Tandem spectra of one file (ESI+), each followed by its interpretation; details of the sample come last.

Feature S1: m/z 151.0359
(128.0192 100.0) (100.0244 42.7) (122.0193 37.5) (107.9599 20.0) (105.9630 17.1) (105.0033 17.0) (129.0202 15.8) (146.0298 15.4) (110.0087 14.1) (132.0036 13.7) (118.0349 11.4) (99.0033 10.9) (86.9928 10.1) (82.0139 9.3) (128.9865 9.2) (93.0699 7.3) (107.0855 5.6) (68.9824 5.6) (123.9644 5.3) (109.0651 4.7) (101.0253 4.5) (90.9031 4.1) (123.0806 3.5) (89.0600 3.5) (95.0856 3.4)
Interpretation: Likely magnesium adduct ion: MgC5H7N2O2+. Retention time: 0.3 min.

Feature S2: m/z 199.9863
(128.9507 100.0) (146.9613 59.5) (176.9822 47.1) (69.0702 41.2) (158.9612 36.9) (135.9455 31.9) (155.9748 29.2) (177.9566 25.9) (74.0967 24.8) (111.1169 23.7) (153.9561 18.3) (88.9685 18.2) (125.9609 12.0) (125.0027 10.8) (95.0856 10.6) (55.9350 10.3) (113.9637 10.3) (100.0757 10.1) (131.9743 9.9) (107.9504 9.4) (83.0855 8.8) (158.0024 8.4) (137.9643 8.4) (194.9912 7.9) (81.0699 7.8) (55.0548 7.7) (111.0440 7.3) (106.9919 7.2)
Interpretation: Reads as inorganic or metal-containing ion. Retention time: 0.3 min.

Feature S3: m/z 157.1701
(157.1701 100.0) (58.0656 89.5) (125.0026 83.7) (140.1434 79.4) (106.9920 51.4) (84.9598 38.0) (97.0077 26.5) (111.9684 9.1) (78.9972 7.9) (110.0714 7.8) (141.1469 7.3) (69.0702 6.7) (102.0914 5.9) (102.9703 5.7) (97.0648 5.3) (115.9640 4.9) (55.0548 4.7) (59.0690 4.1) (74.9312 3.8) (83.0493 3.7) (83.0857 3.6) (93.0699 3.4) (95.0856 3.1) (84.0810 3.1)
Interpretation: [M+H]+ of C9H20N2; best candidate, uncertain: 4-Amino-2,2,6,6-tetramethylpyridine, CC1(C)CC(N)CC(C)(C)N1. Retention time: 0.3 min.

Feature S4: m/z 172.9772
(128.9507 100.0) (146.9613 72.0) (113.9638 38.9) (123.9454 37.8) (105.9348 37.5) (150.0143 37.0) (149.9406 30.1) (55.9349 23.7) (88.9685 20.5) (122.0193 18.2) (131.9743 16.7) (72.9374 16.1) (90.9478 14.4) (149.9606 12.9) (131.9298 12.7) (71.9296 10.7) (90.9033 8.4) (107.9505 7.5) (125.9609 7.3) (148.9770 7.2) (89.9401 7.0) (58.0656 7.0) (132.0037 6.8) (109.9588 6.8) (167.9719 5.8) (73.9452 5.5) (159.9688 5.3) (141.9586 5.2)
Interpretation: Reads as inorganic or metal-containing ion. Retention time: 0.3 min.

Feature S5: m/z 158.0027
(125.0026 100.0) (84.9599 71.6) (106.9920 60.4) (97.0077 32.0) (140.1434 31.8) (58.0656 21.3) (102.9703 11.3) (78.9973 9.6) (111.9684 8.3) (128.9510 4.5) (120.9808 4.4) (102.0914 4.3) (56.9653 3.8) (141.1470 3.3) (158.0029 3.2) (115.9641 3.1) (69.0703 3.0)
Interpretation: Likely calcium adduct ion: CaC6H4N3+. Retention time: 0.3 min.

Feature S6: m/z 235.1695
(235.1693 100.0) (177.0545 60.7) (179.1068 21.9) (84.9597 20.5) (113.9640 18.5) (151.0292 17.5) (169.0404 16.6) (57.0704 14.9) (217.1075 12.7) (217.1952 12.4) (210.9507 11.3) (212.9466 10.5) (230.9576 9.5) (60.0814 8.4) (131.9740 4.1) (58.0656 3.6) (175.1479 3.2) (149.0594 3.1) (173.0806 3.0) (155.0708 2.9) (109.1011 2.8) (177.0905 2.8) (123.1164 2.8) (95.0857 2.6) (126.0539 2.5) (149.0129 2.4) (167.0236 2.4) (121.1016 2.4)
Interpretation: Ion formula C15H23O2+; adduct and structure open. Some main peaks are unassigned, so the spectrum may be mixed. Retention time: 0.3 min.

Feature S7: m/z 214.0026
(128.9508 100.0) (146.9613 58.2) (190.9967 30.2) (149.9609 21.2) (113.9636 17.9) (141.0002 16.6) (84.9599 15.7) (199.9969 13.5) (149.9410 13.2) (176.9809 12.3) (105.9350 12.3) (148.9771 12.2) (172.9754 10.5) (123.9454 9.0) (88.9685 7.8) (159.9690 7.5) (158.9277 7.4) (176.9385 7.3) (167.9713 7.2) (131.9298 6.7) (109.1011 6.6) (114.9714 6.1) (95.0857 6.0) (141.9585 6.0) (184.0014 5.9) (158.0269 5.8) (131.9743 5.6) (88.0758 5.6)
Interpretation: Reads as inorganic or metal-containing ion. Retention time: 0.3 min.

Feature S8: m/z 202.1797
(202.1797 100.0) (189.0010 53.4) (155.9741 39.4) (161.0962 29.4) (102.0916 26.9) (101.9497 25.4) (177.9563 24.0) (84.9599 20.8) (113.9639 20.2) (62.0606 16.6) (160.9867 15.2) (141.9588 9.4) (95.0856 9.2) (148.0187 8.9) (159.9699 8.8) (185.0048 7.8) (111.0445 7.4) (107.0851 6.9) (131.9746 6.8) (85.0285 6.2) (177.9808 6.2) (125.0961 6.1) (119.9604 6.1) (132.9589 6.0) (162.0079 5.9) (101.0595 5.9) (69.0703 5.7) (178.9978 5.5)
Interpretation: Ion formula C11H24NO2+; adduct and structure open. A better scan would help confirm this. Some main peaks are unassigned, so the spectrum may be mixed. Retention time: 0.3 min.

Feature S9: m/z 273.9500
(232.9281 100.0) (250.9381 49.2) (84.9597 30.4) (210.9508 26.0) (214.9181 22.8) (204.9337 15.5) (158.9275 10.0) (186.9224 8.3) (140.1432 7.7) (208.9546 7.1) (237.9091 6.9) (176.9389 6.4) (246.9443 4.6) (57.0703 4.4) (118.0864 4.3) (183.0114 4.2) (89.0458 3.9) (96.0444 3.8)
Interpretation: Reads as inorganic or metal-containing ion. Retention time: 0.3 min.

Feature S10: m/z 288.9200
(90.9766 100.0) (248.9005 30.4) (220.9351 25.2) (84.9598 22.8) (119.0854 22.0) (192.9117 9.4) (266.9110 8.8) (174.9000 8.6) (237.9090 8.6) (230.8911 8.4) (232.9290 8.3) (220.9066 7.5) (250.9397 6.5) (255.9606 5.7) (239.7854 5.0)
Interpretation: Reads as inorganic or metal-containing ion. Retention time: 0.3 min.

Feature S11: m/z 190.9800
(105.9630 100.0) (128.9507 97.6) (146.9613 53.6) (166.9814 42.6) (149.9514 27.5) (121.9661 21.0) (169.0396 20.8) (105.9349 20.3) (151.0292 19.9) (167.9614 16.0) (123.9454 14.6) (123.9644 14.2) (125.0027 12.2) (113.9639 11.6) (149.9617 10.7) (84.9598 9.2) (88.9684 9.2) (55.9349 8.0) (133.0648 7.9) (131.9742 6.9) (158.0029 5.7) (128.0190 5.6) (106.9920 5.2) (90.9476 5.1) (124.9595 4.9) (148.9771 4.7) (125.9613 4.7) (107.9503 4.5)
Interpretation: Reads as inorganic or metal-containing ion. Retention time: 0.3 min.

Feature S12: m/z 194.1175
(194.1175 100.0)(C11H16NO2+ (precursor)) (135.0439 43.5)(C8H7O2+ (loss of C3H9N)) (58.0656 14.5)(C3H8N+) (109.9586 10.1) (107.9598 7.9) (136.0474 3.9) (89.0598 3.7) (170.9732 3.7) (177.1638 3.1) (171.0382 2.9) (153.9482 2.8) (153.0269 2.7) (151.9499 2.6) (141.9705 2.2) (169.9604 2.1) (107.0489 2.0)(C7H7O+ (loss of C4H9NO)) (171.9590 2.0) (107.0855 1.8)(C8H11+ (loss of C3H5NO2)) (108.9609 1.8) (121.1010 1.3) (95.0856 1.3)
Interpretation: Ion C11H16NO2+, likely [M+H]+ of C11H15NO2; structure open. Likely class: Benzene and substituted derivatives. Retention time: 0.4 min.

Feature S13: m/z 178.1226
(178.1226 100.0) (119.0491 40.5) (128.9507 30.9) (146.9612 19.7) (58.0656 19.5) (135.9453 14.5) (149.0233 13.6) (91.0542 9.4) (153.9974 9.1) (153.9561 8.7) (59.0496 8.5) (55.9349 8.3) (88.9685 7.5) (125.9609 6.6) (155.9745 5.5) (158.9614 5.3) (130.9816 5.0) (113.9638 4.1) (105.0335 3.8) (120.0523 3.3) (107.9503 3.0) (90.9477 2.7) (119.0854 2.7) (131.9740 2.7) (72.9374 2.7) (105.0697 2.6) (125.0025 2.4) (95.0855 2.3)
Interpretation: [M]+ of C11H16NO; a weak lead is trimethyl(phenacyl)azanium, C[N+](C)(C)CC(=O)c1ccccc1 or something close to it. Retention time: 0.4 min.

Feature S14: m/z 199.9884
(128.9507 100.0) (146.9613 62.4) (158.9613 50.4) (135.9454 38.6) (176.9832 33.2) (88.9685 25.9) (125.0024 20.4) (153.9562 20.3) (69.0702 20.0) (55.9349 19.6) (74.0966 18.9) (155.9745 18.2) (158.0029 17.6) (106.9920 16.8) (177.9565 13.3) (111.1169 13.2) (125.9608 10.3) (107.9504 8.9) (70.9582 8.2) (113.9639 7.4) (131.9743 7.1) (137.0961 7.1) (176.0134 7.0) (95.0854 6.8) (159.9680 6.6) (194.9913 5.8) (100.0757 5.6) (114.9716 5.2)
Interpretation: Reads as inorganic or metal-containing ion. Retention time: 0.4 min.

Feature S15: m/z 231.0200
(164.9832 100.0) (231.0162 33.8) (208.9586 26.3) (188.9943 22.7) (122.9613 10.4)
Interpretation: Reads as inorganic or metal-containing ion. Retention time: 0.5 min.

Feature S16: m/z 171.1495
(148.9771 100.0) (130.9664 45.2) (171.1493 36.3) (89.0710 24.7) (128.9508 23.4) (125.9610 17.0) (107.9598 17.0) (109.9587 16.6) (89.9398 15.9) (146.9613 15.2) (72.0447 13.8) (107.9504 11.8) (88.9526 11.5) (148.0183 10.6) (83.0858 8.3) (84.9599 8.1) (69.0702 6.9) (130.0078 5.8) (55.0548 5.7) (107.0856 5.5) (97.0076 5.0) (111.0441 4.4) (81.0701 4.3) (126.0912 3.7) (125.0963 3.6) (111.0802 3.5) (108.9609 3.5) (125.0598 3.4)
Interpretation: Ion formula probably C9H19N2O+. Some main peaks are unassigned, so the spectrum may be mixed. Retention time: 0.5 min.

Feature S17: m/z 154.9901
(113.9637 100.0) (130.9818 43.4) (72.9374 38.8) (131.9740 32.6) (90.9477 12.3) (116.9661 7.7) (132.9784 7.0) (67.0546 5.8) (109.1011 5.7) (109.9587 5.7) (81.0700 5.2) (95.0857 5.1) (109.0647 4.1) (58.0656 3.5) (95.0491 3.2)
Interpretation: Reads as inorganic or metal-containing ion. Retention time: 0.5 min.

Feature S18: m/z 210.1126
(210.1125 100.0)(C11H16NO3+ (precursor)) (192.1018 52.8)(C11H14NO2+ (loss of H2O)) (105.0335 43.4)(C7H5O+) (149.0594 36.6)(C9H9O2+ (loss of C2H7NO)) (151.0391 22.4)(C8H7O3+ (loss of C3H9N)) (186.9648 19.9) (95.0855 17.6)(C7H11+) (84.9597 16.8) (109.1012 15.0)(C8H13+) (165.0915 13.6)(C10H13O2+ (loss of CH3NO)) (105.0699 11.6)(C8H9+) (93.0699 8.1)(C7H9+) (80.9481 7.2) (118.0502 6.9)(C4H8NO3+ (loss of C7H8)) (133.1009 6.9)(C10H13+ (loss of CH3NO3)) (135.1167 6.3)(C10H15+ (loss of CHNO3)) (57.0704 6.3)(C4H9+) (135.0806 6.2)(C9H11O+ (loss of C2H5NO2)) (107.0857 6.1)(C8H11+) (151.0755 6.0)(C9H11O2+ (loss of C2H5NO)) (81.0700 5.7)(C6H9+) (95.0493 5.7)(C6H7O+) (123.1167 5.2)(C9H15+ (loss of C2HNO3)) (83.0855 4.9)(C6H11+) (175.1481 4.8) (123.0808 4.8)(C8H11O+ (loss of C3H5NO2)) (192.0291 4.7) (137.0604 4.7)(C8H9O2+ (loss of C3H7NO))
Interpretation: [M+H]+ of C11H15NO3; a weak lead is N,N-bis(2-hydroxyethyl)benzamide, O=C(c1ccccc1)N(CCO)CCO or something close to it. Likely class: Benzene and substituted derivatives. Retention time: 0.5 min.
Structure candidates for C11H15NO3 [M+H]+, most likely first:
  N,N-bis(2-hydroxyethyl)benzamide, O=C(c1ccccc1)N(CCO)CCO: 0.35
  not listed: 0.65

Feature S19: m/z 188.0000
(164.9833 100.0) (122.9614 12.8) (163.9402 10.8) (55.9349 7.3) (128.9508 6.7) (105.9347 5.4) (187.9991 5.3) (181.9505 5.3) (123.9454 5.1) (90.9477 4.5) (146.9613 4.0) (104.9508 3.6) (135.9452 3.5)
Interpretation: Reads as inorganic or metal-containing ion. Retention time: 0.5 min.

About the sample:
Acquired on: Q Exactive
Sample metadata: run type: blank
Data set: ONR RatStudy
Keywords: Sleep Deprivation
MassIVE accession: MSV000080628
